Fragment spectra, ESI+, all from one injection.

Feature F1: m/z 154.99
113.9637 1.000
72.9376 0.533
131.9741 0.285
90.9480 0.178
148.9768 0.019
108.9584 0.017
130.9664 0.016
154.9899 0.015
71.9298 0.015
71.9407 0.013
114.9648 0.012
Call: Reads as inorganic or metal-containing ion. Confidence 0.80. Retention 261 s.

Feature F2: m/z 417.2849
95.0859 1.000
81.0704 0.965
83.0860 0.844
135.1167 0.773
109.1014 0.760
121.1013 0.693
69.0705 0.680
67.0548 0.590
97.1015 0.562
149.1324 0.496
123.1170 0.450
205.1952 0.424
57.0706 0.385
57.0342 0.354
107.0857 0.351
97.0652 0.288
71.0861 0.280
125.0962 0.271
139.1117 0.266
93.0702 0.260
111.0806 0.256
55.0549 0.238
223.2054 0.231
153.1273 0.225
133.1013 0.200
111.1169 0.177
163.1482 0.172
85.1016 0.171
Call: Small ions: 163.1482 C12H19+, 149.1324 C11H17+, 123.1170 C9H15+, 111.1169 C8H15+, 111.0806 C7H11O+, 109.1014 C8H13+, 107.0857 C8H11+, 97.1015 C7H13+, 97.0652 C6H9O+, 95.0859 C7H11+, 93.0702 C7H9+, 85.1016 C6H13+, 83.0860 C6H11+, 81.0704 C6H9+, 71.0861 C5H11+, 69.0705 C5H9+, 67.0548 C5H7+, 57.0706 C4H9+, 57.0342 C3H5O+, 55.0549 C4H7+. No confident formula. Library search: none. Retention 270 s.

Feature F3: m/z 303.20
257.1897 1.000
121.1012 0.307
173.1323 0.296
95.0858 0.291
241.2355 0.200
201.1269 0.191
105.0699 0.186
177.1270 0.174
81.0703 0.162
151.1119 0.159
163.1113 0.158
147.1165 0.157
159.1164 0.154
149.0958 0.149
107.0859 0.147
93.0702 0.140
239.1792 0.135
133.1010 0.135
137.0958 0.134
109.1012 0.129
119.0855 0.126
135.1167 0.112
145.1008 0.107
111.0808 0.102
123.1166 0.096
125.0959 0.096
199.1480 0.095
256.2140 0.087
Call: Small ions: 123.1166 C9H15+, 111.0808 C7H11O+, 109.1012 C8H13+, 95.0858 C7H11+, 93.0702 C7H9+, 81.0703 C6H9+. No confident formula. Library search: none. Retention 259 s.

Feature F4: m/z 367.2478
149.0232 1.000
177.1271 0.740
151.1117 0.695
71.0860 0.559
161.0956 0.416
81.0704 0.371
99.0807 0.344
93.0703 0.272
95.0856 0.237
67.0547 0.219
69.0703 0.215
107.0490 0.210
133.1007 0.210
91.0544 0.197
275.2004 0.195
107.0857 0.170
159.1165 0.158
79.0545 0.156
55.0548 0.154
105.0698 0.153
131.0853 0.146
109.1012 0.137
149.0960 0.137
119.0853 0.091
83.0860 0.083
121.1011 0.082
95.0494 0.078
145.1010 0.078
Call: Small ions: 159.1165 C12H15+, 145.1010 C11H13+, 131.0853 C10H11+, 119.0853 C9H11+, 109.1012 C8H13+, 107.0857 C8H11+, 105.0698 C8H9+, 99.0807 C6H11O+, 95.0856 C7H11+, 95.0494 C6H7O+, 93.0703 C7H9+, 91.0544 C7H7+, 83.0860 C6H11+, 81.0704 C6H9+, 79.0545 C6H7+, 71.0860 C5H11+, 69.0703 C5H9+, 67.0547 C5H7+, 55.0548 C4H7+. Possible markers: 91.0544 (benzyl or tropylium). No confident formula. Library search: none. Retention 254 s.

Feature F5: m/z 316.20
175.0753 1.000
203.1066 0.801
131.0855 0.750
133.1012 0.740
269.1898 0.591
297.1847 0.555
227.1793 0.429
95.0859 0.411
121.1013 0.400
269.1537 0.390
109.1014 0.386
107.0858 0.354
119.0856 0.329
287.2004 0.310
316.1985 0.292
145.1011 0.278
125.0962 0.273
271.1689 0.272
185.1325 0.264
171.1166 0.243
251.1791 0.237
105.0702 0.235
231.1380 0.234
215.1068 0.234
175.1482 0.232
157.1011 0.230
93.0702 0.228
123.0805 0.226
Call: Tentative composition C20H27O3+. What was isolated is the M+1 isotope of that ion. Confidence 0.88. Retention 268 s.

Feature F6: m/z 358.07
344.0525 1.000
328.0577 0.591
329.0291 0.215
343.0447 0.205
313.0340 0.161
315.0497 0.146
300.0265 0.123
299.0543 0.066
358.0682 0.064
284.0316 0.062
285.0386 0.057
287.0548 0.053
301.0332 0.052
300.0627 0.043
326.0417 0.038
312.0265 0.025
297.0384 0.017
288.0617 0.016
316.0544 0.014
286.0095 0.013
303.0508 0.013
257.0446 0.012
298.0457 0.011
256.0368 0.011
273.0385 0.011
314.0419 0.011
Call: Likely iron adduct ion: FeC14H22O7+. Confidence 0.90. Retention 255 s.

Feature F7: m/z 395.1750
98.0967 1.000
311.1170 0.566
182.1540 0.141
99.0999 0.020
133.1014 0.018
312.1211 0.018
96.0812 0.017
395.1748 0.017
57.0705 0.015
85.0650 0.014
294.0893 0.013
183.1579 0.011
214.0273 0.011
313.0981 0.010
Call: Small ions: 98.0967 C6H12N+. No confident formula. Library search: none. Retention 266 s.

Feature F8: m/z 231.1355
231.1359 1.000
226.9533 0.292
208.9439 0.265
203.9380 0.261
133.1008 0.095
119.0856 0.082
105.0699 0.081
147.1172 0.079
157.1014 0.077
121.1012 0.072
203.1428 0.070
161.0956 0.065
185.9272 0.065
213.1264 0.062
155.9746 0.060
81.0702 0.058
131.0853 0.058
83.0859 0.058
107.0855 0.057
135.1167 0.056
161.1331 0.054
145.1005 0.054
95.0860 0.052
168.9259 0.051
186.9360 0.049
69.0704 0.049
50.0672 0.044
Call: Small ions: 161.1331 C12H17+, 157.1014 C12H13+, 147.1172 C11H15+, 119.0856 C9H11+, 107.0855 C8H11+, 105.0699 C8H9+, 95.0860 C7H11+, 83.0859 C6H11+, 81.0702 C6H9+, 69.0704 C5H9+. No confident formula. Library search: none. Retention 253 s.

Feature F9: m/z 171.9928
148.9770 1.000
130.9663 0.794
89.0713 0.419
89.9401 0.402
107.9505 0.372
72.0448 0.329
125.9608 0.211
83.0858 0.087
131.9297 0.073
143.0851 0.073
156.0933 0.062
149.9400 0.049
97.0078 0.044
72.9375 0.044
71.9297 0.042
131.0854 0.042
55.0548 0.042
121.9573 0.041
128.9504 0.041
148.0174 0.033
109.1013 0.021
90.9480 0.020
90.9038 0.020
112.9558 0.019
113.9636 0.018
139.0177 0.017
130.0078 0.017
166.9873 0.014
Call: Reads as inorganic or metal-containing ion. Confidence 0.80. Retention 261 s.

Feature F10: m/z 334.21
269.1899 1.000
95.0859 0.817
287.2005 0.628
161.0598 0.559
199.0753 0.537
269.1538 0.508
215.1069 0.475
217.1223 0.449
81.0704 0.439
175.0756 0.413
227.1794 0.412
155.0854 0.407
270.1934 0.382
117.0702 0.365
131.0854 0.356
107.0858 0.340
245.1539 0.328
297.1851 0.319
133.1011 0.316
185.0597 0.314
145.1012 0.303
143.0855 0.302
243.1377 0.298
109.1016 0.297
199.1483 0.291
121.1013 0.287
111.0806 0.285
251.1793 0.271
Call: Tentative composition C20H29O4+. What was isolated is the M+1 isotope of that ion. Confidence 0.89. Retention 268 s.

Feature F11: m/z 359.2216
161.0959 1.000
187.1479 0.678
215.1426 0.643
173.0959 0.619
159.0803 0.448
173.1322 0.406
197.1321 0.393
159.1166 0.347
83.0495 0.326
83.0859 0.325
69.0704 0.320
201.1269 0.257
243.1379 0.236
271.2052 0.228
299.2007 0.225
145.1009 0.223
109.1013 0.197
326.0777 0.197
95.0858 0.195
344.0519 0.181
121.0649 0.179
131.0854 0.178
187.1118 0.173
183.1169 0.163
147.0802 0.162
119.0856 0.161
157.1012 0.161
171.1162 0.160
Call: Small ions: 173.1322 C13H17+, 159.1166 C12H15+, 157.1012 C12H13+, 145.1009 C11H13+, 131.0854 C10H11+, 119.0856 C9H11+, 109.1013 C8H13+, 95.0858 C7H11+, 83.0859 C6H11+, 83.0495 C5H7O+, 69.0704 C5H9+. No confident formula. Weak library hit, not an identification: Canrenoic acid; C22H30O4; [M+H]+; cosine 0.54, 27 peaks. Retention 265 s.

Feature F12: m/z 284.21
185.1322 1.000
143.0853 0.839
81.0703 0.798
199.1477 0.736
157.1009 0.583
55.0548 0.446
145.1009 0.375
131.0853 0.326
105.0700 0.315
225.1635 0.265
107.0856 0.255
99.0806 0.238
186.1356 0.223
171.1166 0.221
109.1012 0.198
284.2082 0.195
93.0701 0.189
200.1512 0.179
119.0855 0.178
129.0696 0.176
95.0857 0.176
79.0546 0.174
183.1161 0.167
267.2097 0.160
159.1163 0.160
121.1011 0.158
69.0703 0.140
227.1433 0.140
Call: Small ions: 171.1166 C13H15+, 159.1163 C12H15+, 157.1009 C12H13+, 145.1009 C11H13+, 143.0853 C11H11+, 131.0853 C10H11+, 129.0696 C10H9+, 119.0855 C9H11+, 109.1012 C8H13+, 107.0856 C8H11+, 105.0700 C8H9+, 95.0857 C7H11+, 93.0701 C7H9+, 81.0703 C6H9+, 79.0546 C6H7+, 69.0703 C5H9+, 55.0548 C4H7+. No confident formula. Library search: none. Retention 262 s.

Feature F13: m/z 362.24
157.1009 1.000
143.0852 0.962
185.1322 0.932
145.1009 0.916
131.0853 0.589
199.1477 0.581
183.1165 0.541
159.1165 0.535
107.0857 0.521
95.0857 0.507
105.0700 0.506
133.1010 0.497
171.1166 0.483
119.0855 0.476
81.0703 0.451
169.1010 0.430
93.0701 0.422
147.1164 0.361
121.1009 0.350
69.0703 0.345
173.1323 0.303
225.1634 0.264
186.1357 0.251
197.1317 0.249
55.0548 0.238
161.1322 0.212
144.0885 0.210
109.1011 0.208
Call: Tentative composition C22H33O4+. What was isolated is the M+1 isotope of that ion. Confidence 0.76. Retention 261 s.

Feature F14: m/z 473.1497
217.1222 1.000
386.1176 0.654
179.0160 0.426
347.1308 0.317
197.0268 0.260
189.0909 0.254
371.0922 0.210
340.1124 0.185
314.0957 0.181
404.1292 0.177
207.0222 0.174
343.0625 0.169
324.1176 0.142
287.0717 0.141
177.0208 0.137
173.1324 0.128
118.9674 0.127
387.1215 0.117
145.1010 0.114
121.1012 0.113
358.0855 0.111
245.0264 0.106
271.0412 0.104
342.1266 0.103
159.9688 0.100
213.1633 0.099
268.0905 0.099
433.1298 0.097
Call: Small ions: 173.1324 C13H17+, 145.1010 C11H13+. No confident formula. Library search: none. Retention 268 s.

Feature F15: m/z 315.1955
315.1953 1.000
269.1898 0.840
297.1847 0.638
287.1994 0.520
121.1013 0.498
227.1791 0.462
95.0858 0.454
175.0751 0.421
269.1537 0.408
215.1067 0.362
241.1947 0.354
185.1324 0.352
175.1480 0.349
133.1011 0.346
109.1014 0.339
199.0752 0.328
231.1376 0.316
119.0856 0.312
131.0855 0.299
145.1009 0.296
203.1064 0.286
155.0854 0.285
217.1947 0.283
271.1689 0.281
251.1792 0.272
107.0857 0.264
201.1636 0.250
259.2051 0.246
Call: Small ions: 155.0854 C12H11+, 145.1009 C11H13+, 131.0855 C10H11+, 119.0856 C9H11+, 109.1014 C8H13+, 107.0857 C8H11+, 95.0858 C7H11+. No confident formula. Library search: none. Retention 267 s.

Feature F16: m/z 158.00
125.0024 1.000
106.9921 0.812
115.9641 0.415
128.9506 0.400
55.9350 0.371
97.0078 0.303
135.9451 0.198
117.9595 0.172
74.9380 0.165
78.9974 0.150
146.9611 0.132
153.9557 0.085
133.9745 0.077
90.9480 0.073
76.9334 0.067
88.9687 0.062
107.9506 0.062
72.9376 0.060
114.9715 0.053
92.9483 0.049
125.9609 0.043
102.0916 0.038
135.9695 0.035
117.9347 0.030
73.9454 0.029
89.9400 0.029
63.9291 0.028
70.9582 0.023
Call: Reads as inorganic or metal-containing ion. Confidence 0.80. Retention 264 s.

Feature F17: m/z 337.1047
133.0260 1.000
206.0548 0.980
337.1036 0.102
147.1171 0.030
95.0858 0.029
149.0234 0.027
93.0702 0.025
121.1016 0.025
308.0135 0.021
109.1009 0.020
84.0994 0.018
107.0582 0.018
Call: No confident formula. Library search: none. Retention 255 s.

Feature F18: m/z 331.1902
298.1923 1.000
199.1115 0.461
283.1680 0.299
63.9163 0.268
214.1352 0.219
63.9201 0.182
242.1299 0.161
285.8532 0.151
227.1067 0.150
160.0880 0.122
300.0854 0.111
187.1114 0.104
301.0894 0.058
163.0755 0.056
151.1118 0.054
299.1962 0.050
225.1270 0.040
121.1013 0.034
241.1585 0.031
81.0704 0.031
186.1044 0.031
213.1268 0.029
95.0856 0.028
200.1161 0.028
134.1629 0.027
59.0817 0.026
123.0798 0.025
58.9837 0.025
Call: No confident formula. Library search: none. Retention 263 s.

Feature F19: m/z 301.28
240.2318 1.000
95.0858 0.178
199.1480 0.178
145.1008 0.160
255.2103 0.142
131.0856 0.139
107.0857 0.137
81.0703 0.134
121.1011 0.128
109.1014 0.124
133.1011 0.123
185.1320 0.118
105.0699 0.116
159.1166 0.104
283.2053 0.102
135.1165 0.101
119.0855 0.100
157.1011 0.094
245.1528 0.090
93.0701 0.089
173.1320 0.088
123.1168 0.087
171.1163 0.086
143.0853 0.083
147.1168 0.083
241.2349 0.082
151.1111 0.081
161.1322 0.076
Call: Small ions: 95.0858 C7H11+, 93.0701 C7H9+, 81.0703 C6H9+. No confident formula. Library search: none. Retention 260 s.

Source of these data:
Organism or sample type: Euphorbiaceae
Instrument: Q-Exactive Plus
Preparation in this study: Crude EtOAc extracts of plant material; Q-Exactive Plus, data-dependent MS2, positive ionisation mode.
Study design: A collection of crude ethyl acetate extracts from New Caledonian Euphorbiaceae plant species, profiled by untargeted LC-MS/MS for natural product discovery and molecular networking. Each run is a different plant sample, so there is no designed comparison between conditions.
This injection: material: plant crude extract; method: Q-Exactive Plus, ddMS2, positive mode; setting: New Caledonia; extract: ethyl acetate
Data set: New Caledonian Euphorbiaceae part1
